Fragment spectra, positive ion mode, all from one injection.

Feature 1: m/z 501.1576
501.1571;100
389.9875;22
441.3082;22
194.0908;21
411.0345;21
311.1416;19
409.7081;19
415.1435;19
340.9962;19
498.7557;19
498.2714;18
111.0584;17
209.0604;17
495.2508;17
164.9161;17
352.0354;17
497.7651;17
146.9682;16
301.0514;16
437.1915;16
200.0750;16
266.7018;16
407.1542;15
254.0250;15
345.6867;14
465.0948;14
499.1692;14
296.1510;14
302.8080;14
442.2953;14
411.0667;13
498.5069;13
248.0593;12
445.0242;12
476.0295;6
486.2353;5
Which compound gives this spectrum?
Tentative composition C20H30NaO13+. This ion alone may not settle the call. Some main peaks are unassigned, so the spectrum may be mixed. Retention 2.0 min.

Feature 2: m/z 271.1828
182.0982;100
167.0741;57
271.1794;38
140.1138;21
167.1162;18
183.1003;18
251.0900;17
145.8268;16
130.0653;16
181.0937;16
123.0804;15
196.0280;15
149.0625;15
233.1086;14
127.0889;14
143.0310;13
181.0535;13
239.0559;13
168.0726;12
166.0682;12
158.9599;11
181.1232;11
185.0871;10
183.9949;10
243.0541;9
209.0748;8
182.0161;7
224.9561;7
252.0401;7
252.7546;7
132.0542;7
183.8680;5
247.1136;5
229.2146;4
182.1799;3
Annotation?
Tentatively Doxylamine, CN(C)CCOC(C)(c1ccccc1)c1ccccn1 (C17H22N2O, [M+H]+). Some main peaks are unassigned, so the spectrum may be mixed. Retention 2.2 min.

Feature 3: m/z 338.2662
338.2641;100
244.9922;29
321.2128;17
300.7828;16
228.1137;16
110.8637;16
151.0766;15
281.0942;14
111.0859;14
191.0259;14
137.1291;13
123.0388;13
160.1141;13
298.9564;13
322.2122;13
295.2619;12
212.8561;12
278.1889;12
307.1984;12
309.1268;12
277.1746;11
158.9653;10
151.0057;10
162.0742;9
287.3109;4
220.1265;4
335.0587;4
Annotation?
Tentative composition C18H37NNaO3+. This ion alone may not settle the call. Some main peaks are unassigned, so the spectrum may be mixed. Retention 4.9 min.

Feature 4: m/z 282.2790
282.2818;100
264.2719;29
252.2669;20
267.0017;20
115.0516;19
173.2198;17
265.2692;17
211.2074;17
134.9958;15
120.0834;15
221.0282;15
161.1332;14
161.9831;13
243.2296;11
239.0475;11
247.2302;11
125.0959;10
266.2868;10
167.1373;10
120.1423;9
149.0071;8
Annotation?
Tentative composition C18H36NO+. This scan alone may not settle the call. Retention 5.5 min.

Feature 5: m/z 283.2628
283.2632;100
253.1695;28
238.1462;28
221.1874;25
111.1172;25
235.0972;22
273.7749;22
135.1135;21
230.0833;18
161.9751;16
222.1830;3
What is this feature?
Tentative composition C18H35O2+. This scan alone may not settle the call. Some main peaks are unassigned, so the spectrum may be mixed. Retention 6.7 min.

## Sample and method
Organism: Homo sapiens
MS platform: maXis
Extract: ethanol-water (1:1)
Material: skin swab
Clinical group: healthy
Method: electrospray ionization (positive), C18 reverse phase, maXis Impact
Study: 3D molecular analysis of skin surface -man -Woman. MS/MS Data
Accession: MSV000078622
